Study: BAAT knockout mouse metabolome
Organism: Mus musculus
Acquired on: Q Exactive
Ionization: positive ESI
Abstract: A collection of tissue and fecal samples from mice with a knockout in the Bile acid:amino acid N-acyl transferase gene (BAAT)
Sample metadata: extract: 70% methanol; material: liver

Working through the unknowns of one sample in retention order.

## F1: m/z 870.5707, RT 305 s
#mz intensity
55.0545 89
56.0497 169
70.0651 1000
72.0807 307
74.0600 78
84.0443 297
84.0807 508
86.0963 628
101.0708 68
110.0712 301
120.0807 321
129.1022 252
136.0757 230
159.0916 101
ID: Fragments with one fitting formula: 159.0916 C10H11N2+, 136.0757 C8H10NO+, 110.0712 C5H8N3+, 101.0708 C4H9N2O+, 86.0963 C5H12N+, 84.0807 C5H10N+, 84.0443 C4H6NO+, 74.0600 C3H8NO+, 72.0807 C4H10N+, 70.0651 C4H8N+, 56.0497 C3H6N+, 55.0545 C4H7+. Possible markers: 136.0757 (tyrosine immonium), 110.0712 (histidine immonium), 86.0963 (leucine or isoleucine immonium). No formula scored well. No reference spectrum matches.

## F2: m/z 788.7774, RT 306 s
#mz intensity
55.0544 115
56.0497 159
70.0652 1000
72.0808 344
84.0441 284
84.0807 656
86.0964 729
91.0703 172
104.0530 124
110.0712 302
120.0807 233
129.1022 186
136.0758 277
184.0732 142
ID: Fragments with one fitting formula: 136.0758 C8H10NO+, 110.0712 C5H8N3+, 86.0964 C5H12N+, 84.0807 C5H10N+, 84.0441 C4H6NO+, 72.0808 C4H10N+, 70.0652 C4H8N+, 56.0497 C3H6N+, 55.0544 C4H7+. Possible markers: 136.0758 (tyrosine immonium), 110.0712 (histidine immonium), 84.0807 (lysine or pipecolate immonium). No formula scored well. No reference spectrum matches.

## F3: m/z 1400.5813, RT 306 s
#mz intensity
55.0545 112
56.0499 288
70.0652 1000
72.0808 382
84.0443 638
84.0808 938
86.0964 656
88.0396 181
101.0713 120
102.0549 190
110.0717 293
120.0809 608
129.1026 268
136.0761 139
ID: Fragments with one fitting formula: 136.0761 C8H10NO+, 102.0549 C4H8NO2+, 101.0713 C4H9N2O+, 88.0396 C3H6NO2+, 86.0964 C5H12N+, 84.0808 C5H10N+, 84.0443 C4H6NO+, 72.0808 C4H10N+, 70.0652 C4H8N+, 56.0499 C3H6N+, 55.0545 C4H7+. Possible markers: 86.0964 (leucine or isoleucine immonium), 84.0808 (lysine or pipecolate immonium), 84.0443 (glutamate or glutamine fragment). No formula scored well. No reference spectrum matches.

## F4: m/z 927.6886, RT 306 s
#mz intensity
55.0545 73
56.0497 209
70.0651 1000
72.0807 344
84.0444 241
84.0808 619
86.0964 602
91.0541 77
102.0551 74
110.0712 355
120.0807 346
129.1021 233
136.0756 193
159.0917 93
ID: Fragments with one fitting formula: 159.0917 C10H11N2+, 136.0756 C8H10NO+, 110.0712 C5H8N3+, 102.0551 C4H8NO2+, 91.0541 C7H7+, 86.0964 C5H12N+, 84.0808 C5H10N+, 84.0444 C4H6NO+, 72.0807 C4H10N+, 70.0651 C4H8N+, 56.0497 C3H6N+, 55.0545 C4H7+. Possible markers: 136.0756 (tyrosine immonium), 110.0712 (histidine immonium), 86.0964 (leucine or isoleucine immonium). No formula scored well. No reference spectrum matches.

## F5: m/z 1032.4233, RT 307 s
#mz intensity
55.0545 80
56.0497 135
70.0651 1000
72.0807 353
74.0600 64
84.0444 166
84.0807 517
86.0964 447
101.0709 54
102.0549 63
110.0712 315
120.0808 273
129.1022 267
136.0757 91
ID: Fragments with one fitting formula: 136.0757 C8H10NO+, 110.0712 C5H8N3+, 102.0549 C4H8NO2+, 101.0709 C4H9N2O+, 86.0964 C5H12N+, 84.0807 C5H10N+, 84.0444 C4H6NO+, 74.0600 C3H8NO+, 72.0807 C4H10N+, 70.0651 C4H8N+, 56.0497 C3H6N+, 55.0545 C4H7+. Possible markers: 110.0712 (histidine immonium), 86.0964 (leucine or isoleucine immonium), 84.0807 (lysine or pipecolate immonium). No formula scored well. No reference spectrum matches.

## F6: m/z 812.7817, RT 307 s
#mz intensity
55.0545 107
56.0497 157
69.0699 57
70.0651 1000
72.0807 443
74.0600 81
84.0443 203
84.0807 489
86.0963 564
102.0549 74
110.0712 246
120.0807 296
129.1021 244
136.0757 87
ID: Fragments with one fitting formula: 136.0757 C8H10NO+, 110.0712 C5H8N3+, 102.0549 C4H8NO2+, 86.0963 C5H12N+, 84.0807 C5H10N+, 84.0443 C4H6NO+, 74.0600 C3H8NO+, 72.0807 C4H10N+, 70.0651 C4H8N+, 69.0699 C5H9+, 56.0497 C3H6N+, 55.0545 C4H7+. Possible markers: 110.0712 (histidine immonium), 86.0963 (leucine or isoleucine immonium), 84.0807 (lysine or pipecolate immonium). No formula scored well. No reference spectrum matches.

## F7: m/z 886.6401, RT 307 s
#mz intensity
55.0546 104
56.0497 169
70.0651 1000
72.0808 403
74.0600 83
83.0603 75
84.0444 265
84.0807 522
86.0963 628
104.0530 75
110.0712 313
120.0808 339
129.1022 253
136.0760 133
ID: Fragments with one fitting formula: 136.0760 C8H10NO+, 110.0712 C5H8N3+, 86.0963 C5H12N+, 84.0807 C5H10N+, 84.0444 C4H6NO+, 83.0603 C4H7N2+, 74.0600 C3H8NO+, 72.0808 C4H10N+, 70.0651 C4H8N+, 56.0497 C3H6N+, 55.0546 C4H7+. Possible markers: 110.0712 (histidine immonium), 86.0963 (leucine or isoleucine immonium), 84.0807 (lysine or pipecolate immonium). No formula scored well. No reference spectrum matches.

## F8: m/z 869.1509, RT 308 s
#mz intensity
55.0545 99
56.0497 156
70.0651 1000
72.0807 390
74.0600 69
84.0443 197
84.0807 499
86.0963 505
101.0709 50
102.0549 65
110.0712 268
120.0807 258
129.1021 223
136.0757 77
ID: Fragments with one fitting formula: 136.0757 C8H10NO+, 110.0712 C5H8N3+, 102.0549 C4H8NO2+, 101.0709 C4H9N2O+, 86.0963 C5H12N+, 84.0807 C5H10N+, 84.0443 C4H6NO+, 74.0600 C3H8NO+, 72.0807 C4H10N+, 70.0651 C4H8N+, 56.0497 C3H6N+, 55.0545 C4H7+. Possible markers: 110.0712 (histidine immonium), 86.0963 (leucine or isoleucine immonium), 84.0807 (lysine or pipecolate immonium). No formula scored well. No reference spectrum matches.

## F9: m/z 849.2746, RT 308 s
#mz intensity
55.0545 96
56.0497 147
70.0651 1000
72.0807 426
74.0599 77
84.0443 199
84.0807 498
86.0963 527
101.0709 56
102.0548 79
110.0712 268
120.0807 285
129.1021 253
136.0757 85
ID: Fragments with one fitting formula: 136.0757 C8H10NO+, 110.0712 C5H8N3+, 102.0548 C4H8NO2+, 101.0709 C4H9N2O+, 86.0963 C5H12N+, 84.0807 C5H10N+, 84.0443 C4H6NO+, 74.0599 C3H8NO+, 72.0807 C4H10N+, 70.0651 C4H8N+, 56.0497 C3H6N+, 55.0545 C4H7+. Possible markers: 110.0712 (histidine immonium), 86.0963 (leucine or isoleucine immonium), 84.0807 (lysine or pipecolate immonium). No formula scored well. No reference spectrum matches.

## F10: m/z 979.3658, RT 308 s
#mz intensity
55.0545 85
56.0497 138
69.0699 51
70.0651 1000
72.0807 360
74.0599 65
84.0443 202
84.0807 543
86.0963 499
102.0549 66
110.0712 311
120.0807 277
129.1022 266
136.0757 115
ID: Fragments with one fitting formula: 136.0757 C8H10NO+, 110.0712 C5H8N3+, 102.0549 C4H8NO2+, 86.0963 C5H12N+, 84.0807 C5H10N+, 84.0443 C4H6NO+, 74.0599 C3H8NO+, 72.0807 C4H10N+, 70.0651 C4H8N+, 69.0699 C5H9+, 56.0497 C3H6N+, 55.0545 C4H7+. Possible markers: 110.0712 (histidine immonium), 86.0963 (leucine or isoleucine immonium), 84.0807 (lysine or pipecolate immonium). No formula scored well. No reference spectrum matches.

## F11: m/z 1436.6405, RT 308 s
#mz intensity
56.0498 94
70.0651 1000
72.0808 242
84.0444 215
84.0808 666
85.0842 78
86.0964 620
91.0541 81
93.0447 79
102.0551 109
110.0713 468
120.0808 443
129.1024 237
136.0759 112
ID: Fragments with one fitting formula: 136.0759 C8H10NO+, 110.0713 C5H8N3+, 102.0551 C4H8NO2+, 93.0447 C5H5N2+, 91.0541 C7H7+, 86.0964 C5H12N+, 84.0808 C5H10N+, 84.0444 C4H6NO+, 72.0808 C4H10N+, 70.0651 C4H8N+, 56.0498 C3H6N+. Possible markers: 110.0713 (histidine immonium), 86.0964 (leucine or isoleucine immonium), 84.0808 (lysine or pipecolate immonium). No formula scored well. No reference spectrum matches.

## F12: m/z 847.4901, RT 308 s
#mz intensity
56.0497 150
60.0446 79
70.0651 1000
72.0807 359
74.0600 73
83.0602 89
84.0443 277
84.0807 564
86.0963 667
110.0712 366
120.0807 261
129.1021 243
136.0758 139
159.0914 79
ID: Fragments with one fitting formula: 159.0914 C10H11N2+, 136.0758 C8H10NO+, 110.0712 C5H8N3+, 86.0963 C5H12N+, 84.0807 C5H10N+, 84.0443 C4H6NO+, 83.0602 C4H7N2+, 74.0600 C3H8NO+, 72.0807 C4H10N+, 70.0651 C4H8N+, 60.0446 C2H6NO+, 56.0497 C3H6N+. Possible markers: 110.0712 (histidine immonium), 86.0963 (leucine or isoleucine immonium), 84.0807 (lysine or pipecolate immonium). No formula scored well. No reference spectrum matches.

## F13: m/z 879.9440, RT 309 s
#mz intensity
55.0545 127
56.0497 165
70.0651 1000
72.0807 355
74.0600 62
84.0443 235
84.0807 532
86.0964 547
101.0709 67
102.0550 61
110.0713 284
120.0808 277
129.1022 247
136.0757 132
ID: Fragments with one fitting formula: 136.0757 C8H10NO+, 110.0713 C5H8N3+, 102.0550 C4H8NO2+, 101.0709 C4H9N2O+, 86.0964 C5H12N+, 84.0807 C5H10N+, 84.0443 C4H6NO+, 74.0600 C3H8NO+, 72.0807 C4H10N+, 70.0651 C4H8N+, 56.0497 C3H6N+, 55.0545 C4H7+. Possible markers: 110.0713 (histidine immonium), 86.0964 (leucine or isoleucine immonium), 84.0807 (lysine or pipecolate immonium). No formula scored well. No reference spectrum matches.

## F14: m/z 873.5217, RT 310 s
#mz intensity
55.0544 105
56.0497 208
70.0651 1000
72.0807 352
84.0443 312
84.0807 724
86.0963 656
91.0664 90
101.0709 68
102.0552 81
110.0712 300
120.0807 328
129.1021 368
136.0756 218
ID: Fragments with one fitting formula: 136.0756 C8H10NO+, 110.0712 C5H8N3+, 102.0552 C4H8NO2+, 101.0709 C4H9N2O+, 86.0963 C5H12N+, 84.0807 C5H10N+, 84.0443 C4H6NO+, 72.0807 C4H10N+, 70.0651 C4H8N+, 56.0497 C3H6N+, 55.0544 C4H7+. Possible markers: 136.0756 (tyrosine immonium), 110.0712 (histidine immonium), 86.0963 (leucine or isoleucine immonium). No formula scored well. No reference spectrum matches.

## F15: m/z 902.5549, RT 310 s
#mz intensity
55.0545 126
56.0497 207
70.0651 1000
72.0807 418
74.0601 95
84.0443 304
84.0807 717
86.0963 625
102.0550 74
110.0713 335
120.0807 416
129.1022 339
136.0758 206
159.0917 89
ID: Fragments with one fitting formula: 159.0917 C10H11N2+, 136.0758 C8H10NO+, 110.0713 C5H8N3+, 102.0550 C4H8NO2+, 86.0963 C5H12N+, 84.0807 C5H10N+, 84.0443 C4H6NO+, 74.0601 C3H8NO+, 72.0807 C4H10N+, 70.0651 C4H8N+, 56.0497 C3H6N+, 55.0545 C4H7+. Possible markers: 136.0758 (tyrosine immonium), 110.0713 (histidine immonium), 86.0963 (leucine or isoleucine immonium). No formula scored well. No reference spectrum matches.

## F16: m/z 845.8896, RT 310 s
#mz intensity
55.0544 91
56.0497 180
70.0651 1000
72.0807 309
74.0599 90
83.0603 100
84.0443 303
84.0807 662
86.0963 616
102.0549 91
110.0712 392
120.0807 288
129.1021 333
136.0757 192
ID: Fragments with one fitting formula: 136.0757 C8H10NO+, 110.0712 C5H8N3+, 102.0549 C4H8NO2+, 86.0963 C5H12N+, 84.0807 C5H10N+, 84.0443 C4H6NO+, 83.0603 C4H7N2+, 74.0599 C3H8NO+, 72.0807 C4H10N+, 70.0651 C4H8N+, 56.0497 C3H6N+, 55.0544 C4H7+. Possible markers: 136.0757 (tyrosine immonium), 110.0712 (histidine immonium), 86.0963 (leucine or isoleucine immonium). No formula scored well. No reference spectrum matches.

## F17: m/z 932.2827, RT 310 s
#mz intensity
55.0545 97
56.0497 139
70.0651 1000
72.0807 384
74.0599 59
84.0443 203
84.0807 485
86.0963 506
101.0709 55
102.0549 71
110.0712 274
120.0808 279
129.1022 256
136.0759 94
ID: Fragments with one fitting formula: 136.0759 C8H10NO+, 110.0712 C5H8N3+, 102.0549 C4H8NO2+, 101.0709 C4H9N2O+, 86.0963 C5H12N+, 84.0807 C5H10N+, 84.0443 C4H6NO+, 74.0599 C3H8NO+, 72.0807 C4H10N+, 70.0651 C4H8N+, 56.0497 C3H6N+, 55.0545 C4H7+. Possible markers: 110.0712 (histidine immonium), 86.0963 (leucine or isoleucine immonium), 84.0807 (lysine or pipecolate immonium). No formula scored well. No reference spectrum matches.

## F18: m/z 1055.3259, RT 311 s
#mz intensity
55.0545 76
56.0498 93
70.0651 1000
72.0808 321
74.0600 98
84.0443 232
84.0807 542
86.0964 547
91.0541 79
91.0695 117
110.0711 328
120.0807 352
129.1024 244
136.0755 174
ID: Fragments with one fitting formula: 136.0755 C8H10NO+, 110.0711 C5H8N3+, 91.0541 C7H7+, 86.0964 C5H12N+, 84.0807 C5H10N+, 84.0443 C4H6NO+, 74.0600 C3H8NO+, 72.0808 C4H10N+, 70.0651 C4H8N+, 56.0498 C3H6N+, 55.0545 C4H7+. Possible markers: 136.0755 (tyrosine immonium), 110.0711 (histidine immonium), 86.0964 (leucine or isoleucine immonium). No formula scored well. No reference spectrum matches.

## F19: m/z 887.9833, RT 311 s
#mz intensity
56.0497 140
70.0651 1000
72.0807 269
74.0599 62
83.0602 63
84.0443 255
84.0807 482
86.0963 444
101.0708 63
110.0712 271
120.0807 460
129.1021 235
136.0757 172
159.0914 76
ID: Fragments with one fitting formula: 159.0914 C10H11N2+, 136.0757 C8H10NO+, 110.0712 C5H8N3+, 101.0708 C4H9N2O+, 86.0963 C5H12N+, 84.0807 C5H10N+, 84.0443 C4H6NO+, 83.0602 C4H7N2+, 74.0599 C3H8NO+, 72.0807 C4H10N+, 70.0651 C4H8N+, 56.0497 C3H6N+. Possible markers: 136.0757 (tyrosine immonium), 110.0712 (histidine immonium), 86.0963 (leucine or isoleucine immonium). No formula scored well. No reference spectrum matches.

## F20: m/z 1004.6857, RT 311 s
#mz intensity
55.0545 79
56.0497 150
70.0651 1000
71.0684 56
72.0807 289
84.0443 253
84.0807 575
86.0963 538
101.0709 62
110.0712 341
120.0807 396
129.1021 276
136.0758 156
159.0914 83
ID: Fragments with one fitting formula: 159.0914 C10H11N2+, 136.0758 C8H10NO+, 110.0712 C5H8N3+, 101.0709 C4H9N2O+, 86.0963 C5H12N+, 84.0807 C5H10N+, 84.0443 C4H6NO+, 72.0807 C4H10N+, 70.0651 C4H8N+, 56.0497 C3H6N+, 55.0545 C4H7+. Possible markers: 136.0758 (tyrosine immonium), 110.0712 (histidine immonium), 86.0963 (leucine or isoleucine immonium). No formula scored well. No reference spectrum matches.

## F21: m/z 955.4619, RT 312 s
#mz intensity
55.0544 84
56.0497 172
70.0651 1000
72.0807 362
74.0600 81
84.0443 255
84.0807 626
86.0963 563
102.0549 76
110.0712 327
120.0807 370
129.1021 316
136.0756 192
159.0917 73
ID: Fragments with one fitting formula: 159.0917 C10H11N2+, 136.0756 C8H10NO+, 110.0712 C5H8N3+, 102.0549 C4H8NO2+, 86.0963 C5H12N+, 84.0807 C5H10N+, 84.0443 C4H6NO+, 74.0600 C3H8NO+, 72.0807 C4H10N+, 70.0651 C4H8N+, 56.0497 C3H6N+, 55.0544 C4H7+. Possible markers: 136.0756 (tyrosine immonium), 110.0712 (histidine immonium), 86.0963 (leucine or isoleucine immonium). No formula scored well. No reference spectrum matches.

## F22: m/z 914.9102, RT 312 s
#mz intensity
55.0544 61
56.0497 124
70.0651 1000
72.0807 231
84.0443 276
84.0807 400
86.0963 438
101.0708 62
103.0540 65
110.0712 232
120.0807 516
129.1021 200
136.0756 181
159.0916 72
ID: Fragments with one fitting formula: 159.0916 C10H11N2+, 136.0756 C8H10NO+, 110.0712 C5H8N3+, 103.0540 C8H7+, 101.0708 C4H9N2O+, 86.0963 C5H12N+, 84.0807 C5H10N+, 84.0443 C4H6NO+, 72.0807 C4H10N+, 70.0651 C4H8N+, 56.0497 C3H6N+, 55.0544 C4H7+. Possible markers: 136.0756 (tyrosine immonium), 110.0712 (histidine immonium), 86.0963 (leucine or isoleucine immonium). No formula scored well. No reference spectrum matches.

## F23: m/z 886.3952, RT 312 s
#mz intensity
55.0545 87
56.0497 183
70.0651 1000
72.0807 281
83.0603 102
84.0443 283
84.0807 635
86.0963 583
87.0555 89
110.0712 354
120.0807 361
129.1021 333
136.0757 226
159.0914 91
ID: Fragments with one fitting formula: 159.0914 C10H11N2+, 136.0757 C8H10NO+, 110.0712 C5H8N3+, 87.0555 C3H7N2O+, 86.0963 C5H12N+, 84.0807 C5H10N+, 84.0443 C4H6NO+, 83.0603 C4H7N2+, 72.0807 C4H10N+, 70.0651 C4H8N+, 56.0497 C3H6N+, 55.0545 C4H7+. Possible markers: 136.0757 (tyrosine immonium), 110.0712 (histidine immonium), 86.0963 (leucine or isoleucine immonium). No formula scored well. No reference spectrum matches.

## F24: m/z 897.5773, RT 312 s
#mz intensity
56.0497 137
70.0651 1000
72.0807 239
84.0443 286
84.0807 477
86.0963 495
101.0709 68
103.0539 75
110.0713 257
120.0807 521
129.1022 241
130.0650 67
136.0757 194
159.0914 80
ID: Fragments with one fitting formula: 159.0914 C10H11N2+, 136.0757 C8H10NO+, 130.0650 C9H8N+, 110.0713 C5H8N3+, 103.0539 C8H7+, 101.0709 C4H9N2O+, 86.0963 C5H12N+, 84.0807 C5H10N+, 84.0443 C4H6NO+, 72.0807 C4H10N+, 70.0651 C4H8N+, 56.0497 C3H6N+. Possible markers: 136.0757 (tyrosine immonium), 110.0713 (histidine immonium), 86.0963 (leucine or isoleucine immonium). No formula scored well. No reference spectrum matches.

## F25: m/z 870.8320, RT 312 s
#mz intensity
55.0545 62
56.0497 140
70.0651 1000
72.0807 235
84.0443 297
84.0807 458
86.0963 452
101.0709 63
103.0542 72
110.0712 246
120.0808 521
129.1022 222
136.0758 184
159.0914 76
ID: Fragments with one fitting formula: 159.0914 C10H11N2+, 136.0758 C8H10NO+, 110.0712 C5H8N3+, 103.0542 C8H7+, 101.0709 C4H9N2O+, 86.0963 C5H12N+, 84.0807 C5H10N+, 84.0443 C4H6NO+, 72.0807 C4H10N+, 70.0651 C4H8N+, 56.0497 C3H6N+, 55.0545 C4H7+. Possible markers: 136.0758 (tyrosine immonium), 110.0712 (histidine immonium), 86.0963 (leucine or isoleucine immonium). No formula scored well. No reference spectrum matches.

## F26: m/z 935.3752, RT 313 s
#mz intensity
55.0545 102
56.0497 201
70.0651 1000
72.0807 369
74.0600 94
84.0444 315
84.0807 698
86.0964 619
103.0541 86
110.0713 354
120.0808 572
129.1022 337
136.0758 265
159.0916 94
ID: Fragments with one fitting formula: 159.0916 C10H11N2+, 136.0758 C8H10NO+, 110.0713 C5H8N3+, 103.0541 C8H7+, 86.0964 C5H12N+, 84.0807 C5H10N+, 84.0444 C4H6NO+, 74.0600 C3H8NO+, 72.0807 C4H10N+, 70.0651 C4H8N+, 56.0497 C3H6N+, 55.0545 C4H7+. Possible markers: 136.0758 (tyrosine immonium), 110.0713 (histidine immonium), 86.0964 (leucine or isoleucine immonium). No formula scored well. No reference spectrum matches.

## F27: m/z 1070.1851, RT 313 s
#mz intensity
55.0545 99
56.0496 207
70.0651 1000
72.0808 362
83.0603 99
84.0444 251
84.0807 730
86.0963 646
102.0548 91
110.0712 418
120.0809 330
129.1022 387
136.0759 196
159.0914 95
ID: Fragments with one fitting formula: 159.0914 C10H11N2+, 136.0759 C8H10NO+, 110.0712 C5H8N3+, 102.0548 C4H8NO2+, 86.0963 C5H12N+, 84.0807 C5H10N+, 84.0444 C4H6NO+, 83.0603 C4H7N2+, 72.0808 C4H10N+, 70.0651 C4H8N+, 56.0496 C3H6N+, 55.0545 C4H7+. Possible markers: 136.0759 (tyrosine immonium), 110.0712 (histidine immonium), 86.0963 (leucine or isoleucine immonium). No formula scored well. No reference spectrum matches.

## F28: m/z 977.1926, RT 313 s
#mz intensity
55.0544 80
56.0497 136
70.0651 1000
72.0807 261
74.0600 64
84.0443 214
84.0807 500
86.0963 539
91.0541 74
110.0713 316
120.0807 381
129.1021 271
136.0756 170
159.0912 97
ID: Fragments with one fitting formula: 159.0912 C10H11N2+, 136.0756 C8H10NO+, 110.0713 C5H8N3+, 91.0541 C7H7+, 86.0963 C5H12N+, 84.0807 C5H10N+, 84.0443 C4H6NO+, 74.0600 C3H8NO+, 72.0807 C4H10N+, 70.0651 C4H8N+, 56.0497 C3H6N+, 55.0544 C4H7+. Possible markers: 136.0756 (tyrosine immonium), 110.0713 (histidine immonium), 86.0963 (leucine or isoleucine immonium). No formula scored well. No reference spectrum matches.

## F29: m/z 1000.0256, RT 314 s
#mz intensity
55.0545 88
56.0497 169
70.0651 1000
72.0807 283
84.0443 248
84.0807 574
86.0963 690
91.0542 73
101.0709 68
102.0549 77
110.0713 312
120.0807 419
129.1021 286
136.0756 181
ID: Fragments with one fitting formula: 136.0756 C8H10NO+, 110.0713 C5H8N3+, 102.0549 C4H8NO2+, 101.0709 C4H9N2O+, 91.0542 C7H7+, 86.0963 C5H12N+, 84.0807 C5H10N+, 84.0443 C4H6NO+, 72.0807 C4H10N+, 70.0651 C4H8N+, 56.0497 C3H6N+, 55.0545 C4H7+. Possible markers: 136.0756 (tyrosine immonium), 110.0713 (histidine immonium), 86.0963 (leucine or isoleucine immonium). No formula scored well. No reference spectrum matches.
